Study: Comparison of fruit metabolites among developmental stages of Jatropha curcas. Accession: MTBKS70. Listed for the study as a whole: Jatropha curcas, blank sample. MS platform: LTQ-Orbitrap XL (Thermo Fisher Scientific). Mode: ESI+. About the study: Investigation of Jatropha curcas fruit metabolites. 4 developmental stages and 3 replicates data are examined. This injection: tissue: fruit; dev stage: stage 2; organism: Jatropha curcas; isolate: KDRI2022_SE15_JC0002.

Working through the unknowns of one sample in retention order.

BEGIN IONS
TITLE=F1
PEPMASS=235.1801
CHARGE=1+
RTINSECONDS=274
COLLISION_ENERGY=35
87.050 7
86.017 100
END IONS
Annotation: Ion formula probably C14H23N2O+. Some main peaks are unassigned, so the spectrum may be mixed.

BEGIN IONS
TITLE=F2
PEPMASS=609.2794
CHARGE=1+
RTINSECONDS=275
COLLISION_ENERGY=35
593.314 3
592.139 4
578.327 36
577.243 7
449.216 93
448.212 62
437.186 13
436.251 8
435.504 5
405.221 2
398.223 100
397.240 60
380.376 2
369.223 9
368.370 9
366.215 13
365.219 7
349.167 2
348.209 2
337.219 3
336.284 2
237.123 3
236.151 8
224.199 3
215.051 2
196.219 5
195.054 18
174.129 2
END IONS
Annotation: Tentatively Reserpine, COC(=O)C1C2CC3c4[nH]c5cc(OC)ccc5c4CCN3CC2CC(OC(=O)c2cc(OC)c(OC)c(OC)c2)C1OC (C33H40N2O9, [M+H]+). A better scan would help confirm this.
Fragment ions: 449.216 = C24H33O8+; 448.212 = C27H30NO5+; 365.219 = C17H33O8+; 195.054 = C12H7N2O+
Candidates for C33H40N2O9 [M+H]+, with the chance of each: Reserpine, COC(=O)C1C2CC3c4[nH]c5cc(OC)ccc5c4CCN3CC2CC(OC(=O)c2cc(OC)c(OC)c(OC)c2)C1OC (58%); Methoserpidine, COC(=O)C1C2CC3c4[nH]c5ccc(OC)cc5c4CCN3CC2CC(OC(=O)c2cc(OC)c(OC)c(OC)c2)C1OC (8%); other (34%)

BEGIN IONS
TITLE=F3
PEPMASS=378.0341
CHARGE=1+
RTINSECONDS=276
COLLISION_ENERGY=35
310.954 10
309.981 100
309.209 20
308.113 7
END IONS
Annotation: Likely inorganic or metal-containing ion.

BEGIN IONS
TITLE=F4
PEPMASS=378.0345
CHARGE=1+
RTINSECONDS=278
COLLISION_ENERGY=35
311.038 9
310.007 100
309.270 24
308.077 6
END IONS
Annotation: Likely inorganic or metal-containing ion. A better scan would help confirm this.

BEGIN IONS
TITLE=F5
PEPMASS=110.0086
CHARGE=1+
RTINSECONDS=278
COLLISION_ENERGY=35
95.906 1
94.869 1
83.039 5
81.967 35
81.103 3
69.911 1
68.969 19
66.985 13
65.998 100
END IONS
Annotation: Likely inorganic or metal-containing ion. A better scan would help confirm this.

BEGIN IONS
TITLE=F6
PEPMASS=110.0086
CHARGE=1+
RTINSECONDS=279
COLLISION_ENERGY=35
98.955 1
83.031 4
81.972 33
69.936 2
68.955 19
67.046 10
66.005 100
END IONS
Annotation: Likely inorganic or metal-containing ion. A better scan would help confirm this.

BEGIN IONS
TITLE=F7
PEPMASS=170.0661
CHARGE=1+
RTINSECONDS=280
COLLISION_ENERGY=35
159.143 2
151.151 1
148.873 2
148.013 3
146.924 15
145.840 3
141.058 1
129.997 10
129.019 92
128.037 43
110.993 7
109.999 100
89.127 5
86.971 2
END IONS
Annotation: Likely magnesium adduct ion: MgC7H11N2Na+. A better scan would help confirm this.

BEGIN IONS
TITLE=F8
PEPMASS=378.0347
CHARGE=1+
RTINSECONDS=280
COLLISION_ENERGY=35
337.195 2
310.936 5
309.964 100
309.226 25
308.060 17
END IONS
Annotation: Likely inorganic or metal-containing ion. A better scan would help confirm this.

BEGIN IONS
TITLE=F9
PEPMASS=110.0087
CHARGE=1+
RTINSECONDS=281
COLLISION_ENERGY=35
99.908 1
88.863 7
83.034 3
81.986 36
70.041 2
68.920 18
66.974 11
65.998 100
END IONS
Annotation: Likely inorganic or metal-containing ion. A better scan would help confirm this.

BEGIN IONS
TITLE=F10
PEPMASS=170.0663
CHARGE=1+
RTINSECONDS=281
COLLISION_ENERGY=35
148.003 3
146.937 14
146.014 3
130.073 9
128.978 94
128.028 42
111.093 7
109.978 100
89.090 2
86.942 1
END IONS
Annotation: Likely magnesium adduct ion: MgC7H11N2Na+. A better scan would help confirm this.

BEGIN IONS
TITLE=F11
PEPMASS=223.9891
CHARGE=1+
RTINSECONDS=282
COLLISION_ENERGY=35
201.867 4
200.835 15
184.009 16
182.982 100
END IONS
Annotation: Likely inorganic or metal-containing ion.

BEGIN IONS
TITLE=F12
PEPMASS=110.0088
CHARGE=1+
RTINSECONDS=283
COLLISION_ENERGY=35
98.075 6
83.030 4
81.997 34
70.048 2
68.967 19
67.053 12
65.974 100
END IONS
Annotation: Likely inorganic or metal-containing ion. A better scan would help confirm this.

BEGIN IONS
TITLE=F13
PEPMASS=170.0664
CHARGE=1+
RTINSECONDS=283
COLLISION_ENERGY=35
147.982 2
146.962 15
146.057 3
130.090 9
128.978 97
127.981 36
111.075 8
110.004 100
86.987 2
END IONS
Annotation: Likely magnesium adduct ion: MgC7H11N2Na+. A better scan would help confirm this.

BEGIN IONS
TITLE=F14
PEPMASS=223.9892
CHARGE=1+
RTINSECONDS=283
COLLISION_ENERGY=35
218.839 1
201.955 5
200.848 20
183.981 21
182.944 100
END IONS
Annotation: Likely inorganic or metal-containing ion.

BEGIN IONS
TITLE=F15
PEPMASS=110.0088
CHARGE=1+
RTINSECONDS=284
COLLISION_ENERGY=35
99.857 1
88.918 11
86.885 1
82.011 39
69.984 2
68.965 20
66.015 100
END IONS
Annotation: Likely inorganic or metal-containing ion. A better scan would help confirm this.

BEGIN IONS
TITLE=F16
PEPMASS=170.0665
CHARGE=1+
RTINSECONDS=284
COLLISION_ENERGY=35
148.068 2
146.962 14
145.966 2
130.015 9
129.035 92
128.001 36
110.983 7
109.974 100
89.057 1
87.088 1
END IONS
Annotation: Likely magnesium adduct ion: MgC7H11N2Na+. A better scan would help confirm this.

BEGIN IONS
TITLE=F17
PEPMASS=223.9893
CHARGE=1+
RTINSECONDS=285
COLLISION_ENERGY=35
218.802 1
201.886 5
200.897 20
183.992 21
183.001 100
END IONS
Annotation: Likely inorganic or metal-containing ion. A better scan would help confirm this.

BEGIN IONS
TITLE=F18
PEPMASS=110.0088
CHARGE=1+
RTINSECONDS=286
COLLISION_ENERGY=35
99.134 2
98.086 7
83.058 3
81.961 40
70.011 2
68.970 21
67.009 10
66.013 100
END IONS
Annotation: Likely inorganic or metal-containing ion. A better scan would help confirm this.

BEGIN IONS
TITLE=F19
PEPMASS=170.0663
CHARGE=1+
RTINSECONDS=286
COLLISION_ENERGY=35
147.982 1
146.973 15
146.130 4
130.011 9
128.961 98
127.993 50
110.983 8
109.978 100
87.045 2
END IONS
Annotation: Likely magnesium adduct ion: MgC7H11N2Na+. A better scan would help confirm this.
